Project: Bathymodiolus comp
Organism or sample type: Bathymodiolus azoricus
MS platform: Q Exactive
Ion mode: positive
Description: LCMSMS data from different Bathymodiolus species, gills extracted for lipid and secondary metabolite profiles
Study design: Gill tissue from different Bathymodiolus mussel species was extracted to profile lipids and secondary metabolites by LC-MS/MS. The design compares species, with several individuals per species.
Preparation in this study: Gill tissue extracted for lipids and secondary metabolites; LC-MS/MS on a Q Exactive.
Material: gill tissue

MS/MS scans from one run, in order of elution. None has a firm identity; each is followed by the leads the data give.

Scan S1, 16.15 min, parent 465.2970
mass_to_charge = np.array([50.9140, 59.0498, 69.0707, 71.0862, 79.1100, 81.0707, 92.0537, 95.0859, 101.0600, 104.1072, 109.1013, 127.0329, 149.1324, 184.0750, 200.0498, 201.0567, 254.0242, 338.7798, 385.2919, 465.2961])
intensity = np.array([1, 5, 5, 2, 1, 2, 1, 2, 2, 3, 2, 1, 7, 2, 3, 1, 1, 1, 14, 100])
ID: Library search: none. No formula scored well. Fragments with one fitting formula: 149.1324 C11H17+, 109.1013 C8H13+, 104.1072 C5H14NO+, 101.0600 C5H9O2+, 95.0859 C7H11+, 81.0707 C6H9+, 71.0862 C5H11+, 69.0707 C5H9+, 59.0498 C3H7O+. Commonly read as 104.1072 (choline), though other structures fit.

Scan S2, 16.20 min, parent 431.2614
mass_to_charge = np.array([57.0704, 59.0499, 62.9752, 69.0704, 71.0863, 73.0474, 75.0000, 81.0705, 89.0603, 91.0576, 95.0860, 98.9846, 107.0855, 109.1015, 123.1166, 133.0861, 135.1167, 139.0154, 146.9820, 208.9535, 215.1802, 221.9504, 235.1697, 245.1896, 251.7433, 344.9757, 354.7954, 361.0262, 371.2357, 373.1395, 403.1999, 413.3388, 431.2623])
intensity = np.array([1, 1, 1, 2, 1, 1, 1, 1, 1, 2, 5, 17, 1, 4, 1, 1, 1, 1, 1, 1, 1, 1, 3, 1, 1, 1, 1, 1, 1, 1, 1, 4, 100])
label = ["", "C3H7O+", "", "C5H9+", "C5H11+", "", "", "C6H9+", "C4H9O2+", "", "C7H11+", "", "C8H11+", "C8H13+", "C9H15+", "", "C10H15+", "", "", "", "C16H23+", "", "C15H23O2+", "C17H25O+", "", "", "", "", "", "", "", "", "precursor"]
ID: Ion formula probably C20H40NaO8+. This ion alone may not settle the call. Estimated probability 0.81.

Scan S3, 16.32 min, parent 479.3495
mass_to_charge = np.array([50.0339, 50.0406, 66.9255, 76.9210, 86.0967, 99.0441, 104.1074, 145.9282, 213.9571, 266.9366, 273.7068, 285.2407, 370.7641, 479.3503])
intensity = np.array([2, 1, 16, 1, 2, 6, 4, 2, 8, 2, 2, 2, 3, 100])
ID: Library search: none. No formula scored well. Fragments with one fitting formula: 104.1074 C5H14NO+, 99.0441 C5H7O2+, 86.0967 C5H12N+. Commonly read as 104.1074 (choline), though other structures fit.

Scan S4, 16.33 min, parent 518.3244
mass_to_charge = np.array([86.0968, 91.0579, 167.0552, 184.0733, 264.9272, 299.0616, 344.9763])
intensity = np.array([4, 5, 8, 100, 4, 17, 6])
label = ["C5H12N+", "", "", "C5H15NO4P+", "", "", ""]
ID: Probably LPC 18:3, C26H48NO7P, as [M+H]+. Estimated probability 0.81.

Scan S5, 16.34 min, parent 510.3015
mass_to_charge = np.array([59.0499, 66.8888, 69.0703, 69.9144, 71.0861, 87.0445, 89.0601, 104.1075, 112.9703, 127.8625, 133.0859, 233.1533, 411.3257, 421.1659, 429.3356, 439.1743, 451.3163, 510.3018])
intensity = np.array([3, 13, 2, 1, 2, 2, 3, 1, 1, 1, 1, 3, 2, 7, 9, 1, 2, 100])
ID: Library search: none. No formula scored well. Fragments with one fitting formula: 104.1075 C5H14NO+, 89.0601 C4H9O2+, 87.0445 C4H7O2+, 71.0861 C5H11+, 69.0703 C5H9+, 59.0499 C3H7O+. Commonly read as 89.0601 (polyethylene glycol unit), though other structures fit.

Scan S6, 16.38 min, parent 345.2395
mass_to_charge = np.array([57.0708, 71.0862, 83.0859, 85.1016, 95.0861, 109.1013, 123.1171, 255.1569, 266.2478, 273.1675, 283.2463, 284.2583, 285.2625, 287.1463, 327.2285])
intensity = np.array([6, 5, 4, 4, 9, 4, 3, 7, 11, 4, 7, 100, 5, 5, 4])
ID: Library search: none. No formula scored well. Fragments with one fitting formula: 95.0861 C7H11+, 71.0862 C5H11+.

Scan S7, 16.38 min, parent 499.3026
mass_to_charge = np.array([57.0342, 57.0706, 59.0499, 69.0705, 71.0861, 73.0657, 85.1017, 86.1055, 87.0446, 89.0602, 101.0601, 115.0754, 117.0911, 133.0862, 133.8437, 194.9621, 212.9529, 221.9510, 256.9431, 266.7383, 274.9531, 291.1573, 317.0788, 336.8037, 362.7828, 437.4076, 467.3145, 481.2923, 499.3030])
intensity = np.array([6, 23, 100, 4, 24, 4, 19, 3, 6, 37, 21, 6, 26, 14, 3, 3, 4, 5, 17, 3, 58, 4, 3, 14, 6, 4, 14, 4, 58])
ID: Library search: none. No formula scored well. Fragments with one fitting formula: 133.0862 C6H13O3+, 117.0911 C6H13O2+, 115.0754 C6H11O2+, 101.0601 C5H9O2+, 89.0602 C4H9O2+, 87.0446 C4H7O2+, 85.1017 C6H13+, 71.0861 C5H11+, 59.0499 C3H7O+, 57.0706 C4H9+, 57.0342 C3H5O+. Commonly read as 89.0602 (polyethylene glycol unit), though other structures fit.

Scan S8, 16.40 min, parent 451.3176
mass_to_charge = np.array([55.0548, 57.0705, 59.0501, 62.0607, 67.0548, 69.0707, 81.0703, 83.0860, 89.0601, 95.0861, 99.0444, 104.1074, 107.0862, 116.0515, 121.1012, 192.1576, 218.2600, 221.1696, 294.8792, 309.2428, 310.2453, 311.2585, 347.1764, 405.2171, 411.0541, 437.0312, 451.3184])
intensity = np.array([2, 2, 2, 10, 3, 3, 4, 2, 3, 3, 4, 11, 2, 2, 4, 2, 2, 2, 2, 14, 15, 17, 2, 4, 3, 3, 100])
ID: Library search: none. No formula scored well. Fragments with one fitting formula: 121.1012 C9H13+, 107.0862 C8H11+, 104.1074 C5H14NO+, 99.0444 C5H7O2+, 95.0861 C7H11+, 89.0601 C4H9O2+, 83.0860 C6H11+, 81.0703 C6H9+, 69.0707 C5H9+, 67.0548 C5H7+, 62.0607 C2H8NO+, 57.0705 C4H9+, 55.0548 C4H7+. Commonly read as 104.1074 (choline), 89.0601 (polyethylene glycol unit), though other structures fit.

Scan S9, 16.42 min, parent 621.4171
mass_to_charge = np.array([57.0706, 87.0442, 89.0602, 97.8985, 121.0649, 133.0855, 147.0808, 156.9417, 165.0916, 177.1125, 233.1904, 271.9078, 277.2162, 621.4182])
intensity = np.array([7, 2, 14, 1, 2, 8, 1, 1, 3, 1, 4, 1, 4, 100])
label = ["C4H9+", "C4H7O2+", "C4H9O2+", "", "C8H9O+", "C6H13O3+", "C10H11O+", "", "C10H13O2+", "C8H17O4+", "C16H25O+", "", "C18H29O2+", "precursor"]
ID: Tentatively CC(O)COC(C)COC(C)COC(C)COC(C)COCC(C)OCC(C)OCC(C)OCC(C)OCC(C)O or a related isomer (C30H62O11, [M+Na]+). Likely class: Organooxygen compounds. This ion alone may not settle the call. Estimated probability 0.52.

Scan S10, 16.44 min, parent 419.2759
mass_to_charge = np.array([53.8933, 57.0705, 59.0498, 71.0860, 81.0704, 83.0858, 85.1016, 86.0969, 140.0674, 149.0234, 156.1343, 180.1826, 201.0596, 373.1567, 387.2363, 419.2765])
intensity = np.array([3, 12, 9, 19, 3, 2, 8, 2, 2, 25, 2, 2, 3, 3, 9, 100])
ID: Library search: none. No formula scored well. Fragments with one fitting formula: 86.0969 C5H12N+, 85.1016 C6H13+, 83.0858 C6H11+, 81.0704 C6H9+, 71.0860 C5H11+, 59.0498 C3H7O+, 57.0705 C4H9+.

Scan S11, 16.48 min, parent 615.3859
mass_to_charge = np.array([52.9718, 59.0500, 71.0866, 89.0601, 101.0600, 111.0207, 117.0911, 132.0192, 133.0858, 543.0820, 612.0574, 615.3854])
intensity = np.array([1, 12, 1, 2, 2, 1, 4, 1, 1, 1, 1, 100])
label = ["", "C3H7O+", "C5H11+", "", "C5H9O2+", "", "C6H13O2+", "", "", "", "", "precursor"]
ID: Ion formula probably C34H56NaO8+. Estimated probability 0.66.

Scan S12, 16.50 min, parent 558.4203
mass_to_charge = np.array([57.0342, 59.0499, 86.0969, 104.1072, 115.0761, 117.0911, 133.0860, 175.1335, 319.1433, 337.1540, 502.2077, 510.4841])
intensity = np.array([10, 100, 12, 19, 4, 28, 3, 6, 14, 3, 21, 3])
label = ["C3H5O+", "C3H7O+", "", "", "", "C6H13O2+", "", "C9H19O3+", "", "", "", ""]
ID: [M+NH4]+ of C27H56O10; best candidate, uncertain: PPG (9), CC(O)COC(C)COC(C)COC(C)COC(C)COC(C)COC(C)COC(C)COC(C)CO. Likely class: Organooxygen compounds. Estimated probability 0.56.
Structure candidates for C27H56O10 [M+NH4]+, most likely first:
  PPG (9), CC(O)COC(C)COC(C)COC(C)COC(C)COC(C)COC(C)COC(C)COC(C)CO 56%
  something else 44%

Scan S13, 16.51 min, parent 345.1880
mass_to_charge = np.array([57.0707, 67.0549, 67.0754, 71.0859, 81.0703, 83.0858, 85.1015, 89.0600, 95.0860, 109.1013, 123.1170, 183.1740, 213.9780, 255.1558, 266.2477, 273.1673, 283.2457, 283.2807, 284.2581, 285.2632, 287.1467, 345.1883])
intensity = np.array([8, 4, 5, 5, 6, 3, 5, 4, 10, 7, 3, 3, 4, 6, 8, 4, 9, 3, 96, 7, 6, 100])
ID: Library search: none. No formula scored well. Fragments with one fitting formula: 109.1013 C8H13+, 95.0860 C7H11+, 85.1015 C6H13+, 81.0703 C6H9+, 71.0859 C5H11+, 57.0707 C4H9+.

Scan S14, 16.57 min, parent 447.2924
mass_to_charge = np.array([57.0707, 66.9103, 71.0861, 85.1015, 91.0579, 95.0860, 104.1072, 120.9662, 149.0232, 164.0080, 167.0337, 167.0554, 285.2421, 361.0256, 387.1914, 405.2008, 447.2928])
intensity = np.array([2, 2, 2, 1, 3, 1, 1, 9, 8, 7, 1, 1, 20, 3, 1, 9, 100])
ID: Ion formula C21H44NaO8+; adduct and structure open. This ion alone may not settle the call.

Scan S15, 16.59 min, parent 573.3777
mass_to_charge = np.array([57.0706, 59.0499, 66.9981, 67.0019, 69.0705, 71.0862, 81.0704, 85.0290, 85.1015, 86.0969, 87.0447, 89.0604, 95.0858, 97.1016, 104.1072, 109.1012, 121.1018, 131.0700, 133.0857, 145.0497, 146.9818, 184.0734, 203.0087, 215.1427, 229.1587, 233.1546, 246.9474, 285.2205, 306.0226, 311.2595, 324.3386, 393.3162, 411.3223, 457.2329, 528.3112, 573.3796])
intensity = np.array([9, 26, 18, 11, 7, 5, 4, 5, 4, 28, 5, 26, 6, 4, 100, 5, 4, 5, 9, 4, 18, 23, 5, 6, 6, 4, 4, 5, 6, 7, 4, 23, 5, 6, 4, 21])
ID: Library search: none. No formula scored well. Precursor loses C6H12O6 to 393.3162. Fragments with one fitting formula: 109.1012 C8H13+, 104.1072 C5H14NO+, 95.0858 C7H11+, 89.0604 C4H9O2+, 86.0969 C5H12N+, 69.0705 C5H9+, 59.0499 C3H7O+, 57.0706 C4H9+. Commonly read as 104.1072 (choline), 89.0604 (polyethylene glycol unit), though other structures fit.
